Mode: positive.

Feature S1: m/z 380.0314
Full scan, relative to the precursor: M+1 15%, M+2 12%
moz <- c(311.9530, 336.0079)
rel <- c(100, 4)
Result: Reads as inorganic or metal-containing ion. A better scan would help confirm this. Eluted at 8.6 min. Collision energy 35.

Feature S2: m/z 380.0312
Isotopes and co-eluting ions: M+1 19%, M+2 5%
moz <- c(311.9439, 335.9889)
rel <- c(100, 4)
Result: Reads as inorganic or metal-containing ion. Eluted at 8.6 min. Collision energy 35.

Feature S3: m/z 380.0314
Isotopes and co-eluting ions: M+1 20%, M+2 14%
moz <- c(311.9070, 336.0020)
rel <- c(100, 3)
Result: Reads as inorganic or metal-containing ion. A better scan would help confirm this. Eluted at 8.6 min. Collision energy 35.

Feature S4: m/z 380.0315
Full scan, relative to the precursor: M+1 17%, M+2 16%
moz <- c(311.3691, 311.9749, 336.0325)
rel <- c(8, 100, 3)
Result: Reads as inorganic or metal-containing ion. A better scan would help confirm this. Eluted at 8.7 min. Collision energy 35.

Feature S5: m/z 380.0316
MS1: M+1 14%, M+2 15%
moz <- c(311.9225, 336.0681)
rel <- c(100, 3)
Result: Reads as inorganic or metal-containing ion. A better scan would help confirm this. Eluted at 8.7 min. Collision energy 35.

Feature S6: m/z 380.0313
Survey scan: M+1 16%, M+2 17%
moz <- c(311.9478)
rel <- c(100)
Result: Reads as inorganic or metal-containing ion. A better scan would help confirm this. Eluted at 8.7 min. Collision energy 35.

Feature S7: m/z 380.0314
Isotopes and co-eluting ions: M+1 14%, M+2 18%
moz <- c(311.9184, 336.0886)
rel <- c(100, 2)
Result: Reads as inorganic or metal-containing ion. A better scan would help confirm this. Eluted at 8.8 min. Collision energy 35.

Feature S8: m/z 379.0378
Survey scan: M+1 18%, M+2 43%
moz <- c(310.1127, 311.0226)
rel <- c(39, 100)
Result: Reads as inorganic or metal-containing ion. A better scan would help confirm this. Eluted at 9.1 min. Collision energy 35.

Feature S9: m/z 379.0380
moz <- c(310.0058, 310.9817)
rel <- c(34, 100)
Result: Reads as inorganic or metal-containing ion. A better scan would help confirm this. Eluted at 9.1 min. Collision energy 35.

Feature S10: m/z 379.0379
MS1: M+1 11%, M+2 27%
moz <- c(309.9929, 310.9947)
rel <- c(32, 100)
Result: Reads as inorganic or metal-containing ion. A better scan would help confirm this. Eluted at 9.1 min. Collision energy 35.

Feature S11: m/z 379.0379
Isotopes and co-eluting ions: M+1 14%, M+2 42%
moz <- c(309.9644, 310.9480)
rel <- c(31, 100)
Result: Reads as inorganic or metal-containing ion. A better scan would help confirm this. Eluted at 9.2 min. Collision energy 35.

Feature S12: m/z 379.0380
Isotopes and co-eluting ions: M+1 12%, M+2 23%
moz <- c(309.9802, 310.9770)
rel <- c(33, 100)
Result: Reads as inorganic or metal-containing ion. A better scan would help confirm this. Eluted at 9.2 min. Collision energy 35.

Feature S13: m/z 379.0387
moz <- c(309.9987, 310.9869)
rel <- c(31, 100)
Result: Reads as inorganic or metal-containing ion. A better scan would help confirm this. Eluted at 9.3 min. Collision energy 35.

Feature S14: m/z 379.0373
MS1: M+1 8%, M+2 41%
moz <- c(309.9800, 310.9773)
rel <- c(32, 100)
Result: Reads as inorganic or metal-containing ion. A better scan would help confirm this. Eluted at 9.3 min. Collision energy 35.

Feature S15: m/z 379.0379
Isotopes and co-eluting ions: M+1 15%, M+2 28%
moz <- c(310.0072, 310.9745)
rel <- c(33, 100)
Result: Reads as inorganic or metal-containing ion. A better scan would help confirm this. Eluted at 9.3 min. Collision energy 35.

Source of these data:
Organism listed for the study: Brassica oleracea var. capitata
Instrument: LTQ-FT (Thermo Fisher Scientific)
Run details: cultivar: Kanroku; organism: Brassica oleracea var. capitata; tissue: leaf
Dataset: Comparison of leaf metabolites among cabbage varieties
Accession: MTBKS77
